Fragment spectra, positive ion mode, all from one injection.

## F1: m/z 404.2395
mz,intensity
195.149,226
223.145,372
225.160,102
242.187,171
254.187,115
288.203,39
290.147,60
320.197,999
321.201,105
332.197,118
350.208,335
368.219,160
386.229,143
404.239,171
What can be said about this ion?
Ion C18H34N3O7+, likely [M+H]+ of C18H33N3O7; structure open. Estimated probability 0.81. Observed at 37 s.
Annotated peaks: 195.149 C11H19N2O+; 223.145 C12H19N2O2+; 225.160 C12H21N2O2+; 242.187 C12H24N3O2+; 254.187 C13H24N3O2+; 320.197 C17H26N3O3+ (loss of CH8O4); 332.197 C18H26N3O3+ (loss of H8O4); 350.208 C18H28N3O4+ (loss of 3 H2O); 368.219 C18H30N3O5+ (loss of 2 H2O); 386.229 C18H32N3O6+ (loss of H2O); 404.239 precursor

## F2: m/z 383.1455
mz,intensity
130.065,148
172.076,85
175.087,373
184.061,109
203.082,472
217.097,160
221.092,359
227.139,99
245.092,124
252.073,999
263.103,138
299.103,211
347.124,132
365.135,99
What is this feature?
Ion formula probably C17H23N2O8+. Estimated probability 0.61. Observed at 38 s.
Annotated peaks: 130.065 C9H8N+; 172.076 C11H10NO+; 175.087 C10H11N2O+; 184.061 C8H10NO4+; 203.082 C11H11N2O2+; 217.097 C12H13N2O2+; 221.092 C11H13N2O3+; 227.139 C11H19N2O3+; 245.092 C13H13N2O3+; 263.103 C13H15N2O4+; 299.103 C16H15N2O4+ (loss of CH8O4); 347.124 C17H19N2O6+ (loss of 2 H2O); 365.135 C17H21N2O7+ (loss of H2O)

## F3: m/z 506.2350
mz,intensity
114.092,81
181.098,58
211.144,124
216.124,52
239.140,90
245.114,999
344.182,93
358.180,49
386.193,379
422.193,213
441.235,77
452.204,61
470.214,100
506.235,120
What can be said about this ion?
Ion C21H36N3O11+, likely [M+H]+ of C21H35N3O11; structure open. Estimated probability 0.83. Observed at 38 s.
Annotated peaks: 114.092 C6H12NO+; 181.098 C9H13N2O2+; 211.144 C11H19N2O2+; 216.124 C10H18NO4+; 239.140 C12H19N2O3+; 245.114 C10H17N2O5+; 344.182 C15H26N3O6+; 386.193 C17H28N3O7+; 422.193 C20H28N3O7+ (loss of CH8O4); 452.204 C21H30N3O8+ (loss of 3 H2O); 470.214 C21H32N3O9+ (loss of 2 H2O); 506.235 precursor

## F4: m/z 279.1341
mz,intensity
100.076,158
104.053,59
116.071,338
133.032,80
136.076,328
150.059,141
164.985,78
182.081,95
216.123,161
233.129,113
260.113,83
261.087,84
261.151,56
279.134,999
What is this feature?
Ion formula probably C14H19N2O4+. Likely class: Carboxylic acids and derivatives. Estimated probability 0.57. Observed at 39 s.
Structure candidates for C14H18N2O4 [M+H]+, most likely first: tyrosyl-proline, NC(Cc1ccc(O)cc1)C(=O)N1CCCC1C(=O)O, p=0.28; not listed, p=0.72
Annotated peaks: 100.076 C5H10NO+; 116.071 C5H10NO2+; 136.076 C8H10NO+; 182.081 C9H12NO3+ (loss of C5H7NO); 233.129 C13H17N2O2+ (loss of CH2O2); 279.134 precursor

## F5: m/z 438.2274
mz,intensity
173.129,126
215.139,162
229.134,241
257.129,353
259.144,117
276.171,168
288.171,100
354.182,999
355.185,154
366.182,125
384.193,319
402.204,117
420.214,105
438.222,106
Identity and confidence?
Small ions: 173.129 C8H17N2O2+. Candidate ion formulas, none certain: C18H36N3O7S+, score 0.15. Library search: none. Observed at 39 s.

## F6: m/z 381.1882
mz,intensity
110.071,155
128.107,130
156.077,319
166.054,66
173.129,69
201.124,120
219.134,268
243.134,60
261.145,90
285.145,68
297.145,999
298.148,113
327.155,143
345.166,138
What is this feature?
Ion C15H29N2O9+, likely [M+H]+ of C15H28N2O9; structure open. Estimated probability 0.84. Observed at 40 s.
Annotated peaks: 128.107 C7H14NO+; 173.129 C8H17N2O2+; 201.124 C9H17N2O3+; 219.134 C9H19N2O4+; 243.134 C11H19N2O4+; 261.145 C11H21N2O5+; 285.145 C13H21N2O5+ (loss of C2H8O4); 297.145 C14H21N2O5+ (loss of CH8O4); 327.155 C15H23N2O6+ (loss of 3 H2O); 345.166 C15H25N2O7+ (loss of 2 H2O)

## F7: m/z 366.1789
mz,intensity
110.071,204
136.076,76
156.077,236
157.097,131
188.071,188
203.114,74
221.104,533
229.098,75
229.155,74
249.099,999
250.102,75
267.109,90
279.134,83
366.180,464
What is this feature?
Ion C16H24N5O5+, likely [M+H]+ of C16H23N5O5; structure open. Estimated probability 0.71. Observed at 40 s.
Annotated peaks: 110.071 C5H8N3+; 136.076 C8H10NO+; 156.077 C6H10N3O2+; 157.097 C7H13N2O2+; 188.071 C11H10NO2+; 203.114 C7H15N4O3+; 221.104 C10H13N4O2+; 229.098 C13H13N2O2+; 229.155 C11H21N2O3+; 249.099 C11H13N4O3+; 267.109 C11H15N4O4+ (loss of C5H9NO); 279.134 C14H19N2O4+ (loss of C2H5N3O); 366.180 precursor

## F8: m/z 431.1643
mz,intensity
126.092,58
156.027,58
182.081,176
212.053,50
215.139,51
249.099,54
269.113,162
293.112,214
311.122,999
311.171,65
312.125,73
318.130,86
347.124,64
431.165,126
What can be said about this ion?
Ion formula probably C18H27N2O10+. This scan alone may not settle the call. Estimated probability 0.68. Observed at 41 s.
Annotated peaks: 126.092 C7H12NO+; 182.081 C9H12NO3+; 215.139 C10H19N2O3+; 269.113 C12H17N2O5+; 347.124 C17H19N2O6+ (loss of CH8O4); 431.165 precursor

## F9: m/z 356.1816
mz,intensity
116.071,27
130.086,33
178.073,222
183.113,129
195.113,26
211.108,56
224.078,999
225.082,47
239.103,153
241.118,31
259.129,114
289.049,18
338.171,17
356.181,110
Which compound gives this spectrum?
Ion C16H26N3O6+, likely [M+H]+ of C16H25N3O6; structure open. Observed at 42 s.

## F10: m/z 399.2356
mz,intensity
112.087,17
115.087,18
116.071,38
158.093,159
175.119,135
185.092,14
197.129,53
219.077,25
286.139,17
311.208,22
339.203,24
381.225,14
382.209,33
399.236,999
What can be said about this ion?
Ion C17H31N6O5+, likely [M+H]+ of C17H30N6O5; structure open. This scan alone may not settle the call. Estimated probability 0.92. Observed at 44 s.
Annotated peaks: 112.087 C5H10N3+; 115.087 C5H11N2O+; 116.071 C5H10NO2+; 158.093 C6H12N3O2+; 175.119 C6H15N4O2+; 185.092 C8H13N2O3+; 197.129 C10H17N2O2+; 219.077 C11H11N2O3+; 286.139 C12H20N3O5+; 311.208 C15H27N4O3+ (loss of C2H4N2O2); 339.203 C16H27N4O4+ (loss of CH4N2O); 381.225 C17H29N6O4+ (loss of H2O); 382.209 C17H28N5O5+ (loss of NH3); 399.236 precursor

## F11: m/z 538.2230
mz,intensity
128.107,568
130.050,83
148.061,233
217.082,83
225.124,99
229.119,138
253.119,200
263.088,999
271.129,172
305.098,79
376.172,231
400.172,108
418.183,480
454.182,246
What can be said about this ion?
Ion C21H36N3O13+, likely [M+H]+ of C21H35N3O13; structure open. Estimated probability 0.85. Observed at 47 s.
Annotated peaks: 128.107 C7H14NO+; 130.050 C5H8NO3+; 148.061 C5H10NO4+; 217.082 C8H13N2O5+; 225.124 C11H17N2O3+; 229.119 C10H17N2O4+; 253.119 C12H17N2O4+; 263.088 C9H15N2O7+; 271.129 C12H19N2O5+; 305.098 C11H17N2O8+; 376.172 C15H26N3O8+; 400.172 C17H26N3O8+; 418.183 C17H28N3O9+; 454.182 C20H28N3O9+ (loss of CH8O4)

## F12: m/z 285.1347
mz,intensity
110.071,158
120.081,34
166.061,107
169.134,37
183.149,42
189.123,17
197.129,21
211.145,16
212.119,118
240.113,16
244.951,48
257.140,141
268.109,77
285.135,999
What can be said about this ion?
[M+H]+ of C15H16N4O2; a weak lead is CYCLO(-HIS-PHE), O=C1NC(Cc2cnc[nH]2)C(=O)NC1Cc1ccccc1 or something close to it. Likely class: Carboxylic acids and derivatives. Estimated probability 0.63. Observed at 48 s.
Structure candidates, most likely first: CYCLO(-HIS-PHE), O=C1NC(Cc2cnc[nH]2)C(=O)NC1Cc1ccccc1 as [M+H]+, p=0.63; Phe-his, NC(Cc1ccccc1)C(=O)NC(Cc1cnc[nH]1)C(=O)O as [M+H-H2O]+, p=0.07; not listed, p=0.30
Annotated peaks: 110.071 C5H8N3+; 166.061 C7H8N3O2+; 212.119 C13H14N3+ (loss of C2H3NO2); 240.113 C14H14N3O+ (loss of CH3NO); 257.140 C14H17N4O+ (loss of CO); 268.109 C15H14N3O2+ (loss of NH3); 285.135 precursor

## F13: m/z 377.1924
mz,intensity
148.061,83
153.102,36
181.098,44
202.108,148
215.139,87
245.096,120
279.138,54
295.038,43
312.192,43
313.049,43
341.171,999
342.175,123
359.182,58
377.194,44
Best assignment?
Ion C16H29N2O8+, likely [M+H]+ of C16H28N2O8; structure open. This scan alone may not settle the call. Estimated probability 0.87. Observed at 49 s.
Annotated peaks: 148.061 C5H10NO4+; 181.098 C9H13N2O2+; 202.108 C9H16NO4+; 215.139 C10H19N2O3+; 341.171 C16H25N2O6+ (loss of 2 H2O); 359.182 C16H27N2O7+ (loss of H2O); 377.194 precursor

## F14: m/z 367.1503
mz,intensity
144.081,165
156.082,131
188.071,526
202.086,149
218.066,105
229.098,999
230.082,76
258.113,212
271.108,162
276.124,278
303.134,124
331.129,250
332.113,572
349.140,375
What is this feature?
[M+H]+ of C17H22N2O7; probably 1-beta-D-Glucopyranosyl-L-tryptophan, NC(Cc1cn(C2OC(CO)C(O)C(O)C2O)c2ccccc12)C(=O)O or a near isomer. Estimated probability 0.84. Observed at 50 s.
Structure candidates for C17H22N2O7 [M+H]+, most likely first: Tryptophan 2-C-mannoside, NC(Cc1c(C2OC(CO)C(O)C(O)C2O)[nH]c2ccccc12)C(=O)O, p=0.30; 1-beta-D-Glucopyranosyl-L-tryptophan, NC(Cc1cn(C2OC(CO)C(O)C(O)C2O)c2ccccc12)C(=O)O, p=0.22; O=C(O)C1Cc2c([nH]c3ccccc23)C(C(O)C(O)C(O)C(O)CO)N1, p=0.03; not listed, p=0.45
Annotated peaks: 144.081 C10H10N+; 156.082 C11H10N+; 188.071 C11H10NO2+; 202.086 C12H12NO2+; 218.066 C8H12NO6+; 229.098 C13H13N2O2+; 230.082 C13H12NO3+; 258.113 C15H16NO3+; 271.108 C15H15N2O3+ (loss of C2H8O4); 276.124 C15H18NO4+ (loss of C2H5NO3); 303.134 C16H19N2O4+ (loss of CH2O2 + H2O); 331.129 C17H19N2O5+ (loss of 2 H2O); 332.113 C17H18NO6+ (loss of H2O + NH3); 349.140 C17H21N2O6+ (loss of H2O)

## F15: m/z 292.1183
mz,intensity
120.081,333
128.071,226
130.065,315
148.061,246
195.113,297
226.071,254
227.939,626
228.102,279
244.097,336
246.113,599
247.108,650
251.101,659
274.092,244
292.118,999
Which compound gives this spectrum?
Ion formula probably C15H18NO5+. Estimated probability 0.72. Observed at 50 s.
Annotated peaks: 128.071 C6H10NO2+; 130.065 C9H8N+; 148.061 C5H10NO4+; 226.071 C10H12NO5+ (loss of C5H6); 228.102 C14H14NO2+ (loss of CH2O2 + H2O); 244.097 C14H14NO3+ (loss of CH4O2); 246.113 C14H16NO3+ (loss of CH2O2); 292.118 precursor

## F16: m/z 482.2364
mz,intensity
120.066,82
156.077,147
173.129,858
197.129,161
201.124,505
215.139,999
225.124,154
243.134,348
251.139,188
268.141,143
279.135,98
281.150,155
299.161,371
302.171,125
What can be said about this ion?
Ion formula probably C19H36N3O11+. Estimated probability 0.68. Observed at 51 s.
Annotated peaks: 156.077 C6H10N3O2+; 173.129 C8H17N2O2+; 197.129 C10H17N2O2+; 201.124 C9H17N2O3+; 215.139 C10H19N2O3+; 225.124 C11H17N2O3+; 243.134 C11H19N2O4+; 251.139 C13H19N2O3+; 299.161 C14H23N2O5+; 302.171 C13H24N3O5+

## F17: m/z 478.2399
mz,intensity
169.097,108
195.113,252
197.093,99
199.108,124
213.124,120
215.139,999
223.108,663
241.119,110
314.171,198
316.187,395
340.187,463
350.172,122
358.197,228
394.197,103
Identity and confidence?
Mass differences fit C6H10O5 to 316.187. Candidate ion formulas, none certain: C20H36N3O10+, score 0.56. If right, neutral C20H35N3O10, [M+H]+. If C20H36N3O10+: assigned ions: 394.197 C19H28N3O6+, 358.197 C16H28N3O6+, 350.172 C17H24N3O5+, 340.187 C16H26N3O5+, 316.187 C14H26N3O5+, 314.171 C14H24N3O5+, 241.119 C11H17N2O4+, 223.108 C11H15N2O3+, 215.139 C10H19N2O3+, 213.124 C10H17N2O3+, 199.108 C9H15N2O3+, 197.093 C9H13N2O3+, 195.113 C10H15N2O2+, 169.097 C8H13N2O2+. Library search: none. Observed at 53 s.

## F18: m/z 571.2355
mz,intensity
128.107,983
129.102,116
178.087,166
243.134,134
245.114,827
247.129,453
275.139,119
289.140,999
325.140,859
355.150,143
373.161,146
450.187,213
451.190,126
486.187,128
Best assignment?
Ion C22H39N2O15+, likely [M+H]+ of C22H38N2O15; structure open. This scan alone may not settle the call. Estimated probability 0.79. Observed at 53 s.
Annotated peaks: 128.107 C7H14NO+; 129.102 C6H13N2O+; 178.087 C10H12NO2+; 243.134 C11H19N2O4+; 245.114 C10H17N2O5+; 247.129 C10H19N2O5+; 275.139 C15H19N2O3+; 289.140 C12H21N2O6+; 373.161 C16H25N2O8+

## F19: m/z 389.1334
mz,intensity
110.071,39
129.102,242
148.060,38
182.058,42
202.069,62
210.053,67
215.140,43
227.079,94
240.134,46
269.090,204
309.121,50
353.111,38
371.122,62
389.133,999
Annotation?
Ion C17H22N2NaO7+, likely [M+Na]+ of C17H22N2O7; structure open. Estimated probability 0.88. Observed at 55 s.
Structure candidates for C17H22N2O7 [M+Na]+, most likely first: O=CC(NC(Cc1c[nH]c2ccccc12)C(=O)O)C(O)C(O)C(O)CO (in silico), p=0.07; O=C(O)C(CC1=C2C=CC=CC2N=C1)NCC1(O)OCC(O)C(O)C1O, p=0.06; not listed, p=0.87
Annotated peaks: 129.102 C6H13N2O+; 148.060 C5H10NO4+; 182.058 C10H9NNaO+; 202.069 C6H13NNaO5+; 210.053 C11H9NNaO2+; 215.140 C10H19N2O3+; 227.079 C11H12N2NaO2+; 269.090 C13H14N2NaO3+; 309.121 C16H18N2NaO3+ (loss of CH4O4); 371.122 C17H20N2NaO6+ (loss of H2O); 389.133 precursor

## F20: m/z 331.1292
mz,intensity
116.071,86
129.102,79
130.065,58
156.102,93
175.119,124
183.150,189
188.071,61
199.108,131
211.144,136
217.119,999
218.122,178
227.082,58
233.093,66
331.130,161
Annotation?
Small ions: 156.102 C8H14NO2+, 130.065 C9H8N+, 129.102 C6H13N2O+, 116.071 C5H10NO2+. Candidate ion formulas, none certain: C17H19N2O5+, score 0.32. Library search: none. Observed at 56 s.

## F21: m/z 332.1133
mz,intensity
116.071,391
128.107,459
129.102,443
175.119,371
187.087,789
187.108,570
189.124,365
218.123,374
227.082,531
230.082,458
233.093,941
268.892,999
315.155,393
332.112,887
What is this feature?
Small ions: 129.102 C6H13N2O+, 128.107 C7H14NO+, 116.071 C5H10NO2+. Formula: undetermined. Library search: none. Observed at 57 s.

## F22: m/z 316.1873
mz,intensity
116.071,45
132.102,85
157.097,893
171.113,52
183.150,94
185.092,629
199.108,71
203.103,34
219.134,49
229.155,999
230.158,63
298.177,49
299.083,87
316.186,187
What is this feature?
Ion C14H26N3O5+, likely [M+H]+ of C14H25N3O5; structure open. Estimated probability 0.96. Observed at 61 s.
Structure candidates for C14H25N3O5 [M+H]+, most likely first: Ser-Pro-Ile, CCC(C)C(NC(=O)C1CCCN1C(=O)C(N)CO)C(=O)O, p=0.30; Ser-Pro-Leu, CC(C)CC(NC(=O)C1CCCN1C(=O)C(N)CO)C(=O)O, p=0.21; not listed, p=0.49
Annotated peaks: 116.071 C5H10NO2+; 132.102 C6H14NO2+; 157.097 C7H13N2O2+; 171.113 C8H15N2O2+; 183.150 C10H19N2O+; 185.092 C8H13N2O3+; 199.108 C9H15N2O3+; 219.134 C9H19N2O4+ (loss of C5H7NO); 229.155 C11H21N2O3+ (loss of C3H5NO2); 298.177 C14H24N3O4+ (loss of H2O); 316.186 precursor

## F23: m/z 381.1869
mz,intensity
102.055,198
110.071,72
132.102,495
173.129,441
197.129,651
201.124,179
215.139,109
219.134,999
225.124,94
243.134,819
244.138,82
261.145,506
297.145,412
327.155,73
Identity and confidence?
Ion C15H29N2O9+, likely [M+H]+ of C15H28N2O9; structure open. Likely class: Carboxylic acids and derivatives. Estimated probability 0.89. Observed at 64 s.
Annotated peaks: 102.055 C4H8NO2+; 132.102 C6H14NO2+; 173.129 C8H17N2O2+; 197.129 C10H17N2O2+; 201.124 C9H17N2O3+; 215.139 C10H19N2O3+; 219.134 C9H19N2O4+; 243.134 C11H19N2O4+; 261.145 C11H21N2O5+; 297.145 C14H21N2O5+ (loss of CH8O4); 327.155 C15H23N2O6+ (loss of 3 H2O)

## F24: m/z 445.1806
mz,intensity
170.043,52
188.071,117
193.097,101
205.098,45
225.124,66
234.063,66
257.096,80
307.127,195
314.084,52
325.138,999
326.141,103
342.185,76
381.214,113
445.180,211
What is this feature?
Ion formula probably C17H30N2NaO10+. Estimated probability 0.55. Observed at 66 s.
Annotated peaks: 170.043 C5H9NNaO4+; 188.071 C11H10NO2+; 193.097 C10H13N2O2+; 205.098 C11H13N2O2+; 225.124 C11H17N2O3+; 307.127 C13H20N2NaO5+; 314.084 C11H17NNaO8+; 325.138 C13H22N2NaO6+; 445.180 precursor

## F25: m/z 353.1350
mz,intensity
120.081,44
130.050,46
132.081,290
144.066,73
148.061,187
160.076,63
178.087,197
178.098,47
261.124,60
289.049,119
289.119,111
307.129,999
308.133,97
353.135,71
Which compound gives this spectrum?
[M+H]+ of C16H20N2O7; probably O=C(O)CCC(NC(=O)CNC(Cc1ccccc1)C(=O)O)C(=O)O or a near isomer. Likely class: Carboxylic acids and derivatives. Estimated probability 0.81. Observed at 67 s.
Structure candidates for C16H20N2O7 [M+H]+, most likely first: O=C(O)CCC(NC(=O)CNC(Cc1ccccc1)C(=O)O)C(=O)O, p=0.81; not listed, p=0.19
Annotated peaks: 130.050 C5H8NO3+; 132.081 C9H10N+; 144.066 C6H10NO3+; 148.061 C5H10NO4+; 160.076 C10H10NO+; 178.087 C10H12NO2+; 261.124 C14H17N2O3+ (loss of C2H4O4); 289.119 C15H17N2O4+ (loss of CH2O2 + H2O); 307.129 C15H19N2O5+ (loss of CH2O2); 353.135 precursor

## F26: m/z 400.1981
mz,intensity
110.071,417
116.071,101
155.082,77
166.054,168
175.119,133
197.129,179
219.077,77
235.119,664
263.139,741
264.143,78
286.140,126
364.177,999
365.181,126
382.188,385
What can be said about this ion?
[M+H]+ of C20H25N5O4; a weak lead is NC(Cc1cnc[nH]1)C(=O)N1CCCC1C(=O)NC(Cc1ccccc1)C(=O)O or something close to it. Likely class: Polypeptides. Estimated probability 0.61. Observed at 67 s.
Structure candidates for C20H25N5O4 [M+H]+, most likely first: NC(Cc1cnc[nH]1)C(=O)N1CCCC1C(=O)NC(Cc1ccccc1)C(=O)O, p=0.61; not listed, p=0.39
Annotated peaks: 110.071 C5H8N3+; 116.071 C5H10NO2+; 155.082 C7H11N2O2+; 166.054 C11H6N2+•; 175.119 C6H15N4O2+; 197.129 C10H17N2O2+; 219.077 C11H11N2O3+; 235.119 C11H15N4O2+; 263.139 C14H19N2O3+; 364.177 C20H22N5O2+ (loss of 2 H2O); 382.188 C20H24N5O3+ (loss of H2O)

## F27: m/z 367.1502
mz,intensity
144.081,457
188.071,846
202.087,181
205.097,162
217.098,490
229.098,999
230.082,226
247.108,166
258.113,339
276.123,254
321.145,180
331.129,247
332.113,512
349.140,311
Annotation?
[M+H]+ of C17H22N2O7; probably 1-beta-D-Glucopyranosyl-L-tryptophan, NC(Cc1cn(C2OC(CO)C(O)C(O)C2O)c2ccccc12)C(=O)O or a near isomer. Estimated probability 0.81. Observed at 71 s.
Structure candidates for C17H22N2O7 [M+H]+, most likely first: Tryptophan 2-C-mannoside, NC(Cc1c(C2OC(CO)C(O)C(O)C2O)[nH]c2ccccc12)C(=O)O, p=0.30; 1-beta-D-Glucopyranosyl-L-tryptophan, NC(Cc1cn(C2OC(CO)C(O)C(O)C2O)c2ccccc12)C(=O)O, p=0.22; O=C(O)C1Cc2c([nH]c3ccccc23)C(C(O)C(O)C(O)C(O)CO)N1, p=0.03; not listed, p=0.45
Annotated peaks: 144.081 C10H10N+; 188.071 C11H10NO2+; 202.087 C12H12NO2+; 205.097 C11H13N2O2+; 217.098 C12H13N2O2+; 229.098 C13H13N2O2+; 230.082 C13H12NO3+; 247.108 C13H15N2O3+; 258.113 C15H16NO3+; 276.123 C15H18NO4+ (loss of C2H5NO3); 321.145 C16H21N2O5+ (loss of CH2O2); 331.129 C17H19N2O5+ (loss of 2 H2O); 332.113 C17H18NO6+ (loss of H2O + NH3); 349.140 C17H21N2O6+ (loss of H2O)

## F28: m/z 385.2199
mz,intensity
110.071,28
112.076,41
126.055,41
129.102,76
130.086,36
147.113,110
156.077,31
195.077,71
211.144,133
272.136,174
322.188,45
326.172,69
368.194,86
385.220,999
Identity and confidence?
Mass differences fit NH3 to 368.194. Candidate ion formulas, none certain: C16H29N6O5+, score 0.80. If right, neutral C16H28N6O5, [M+H]+. If C16H29N6O5+: fragment formulas: 368.194 C16H26N5O5+, 326.172 C15H24N3O5+, 322.188 C15H24N5O3+, 272.136 C10H18N5O4+, 211.144 C11H19N2O2+, 195.077 C9H11N2O3+, 156.077 C6H10N3O2+, 147.113 C6H15N2O2+, 130.086 C6H12NO2+, 129.102 C6H13N2O+, 126.055 C6H8NO2+, 112.076 C6H10NO+, 110.071 C5H8N3+. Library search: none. Observed at 72 s.

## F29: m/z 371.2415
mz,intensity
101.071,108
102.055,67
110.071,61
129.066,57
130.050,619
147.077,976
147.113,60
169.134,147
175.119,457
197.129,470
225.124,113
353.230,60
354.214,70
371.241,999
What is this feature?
Small ions: 169.134 C9H17N2O+, 147.113 C6H15N2O2+, 147.077 C5H11N2O3+, 130.050 C5H8NO3+, 129.066 C5H9N2O2+, 110.071 C5H8N3+, 102.055 C4H8NO2+, 101.071 C4H9N2O+. Formula: undetermined. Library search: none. Observed at 72 s.

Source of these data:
Sample origin: Rhodococcus sp. OK302
Mass spectrometer: Q Exactive
Medium: R2A
Method: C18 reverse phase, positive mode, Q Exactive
Extract: methanol-water (1:1)
Strain: Rhodococcus sp. OK302
Material: culture supernatant
Dataset: Populus trees 153 microbial isolates
Tags: Populus tree, Plant-microbiome
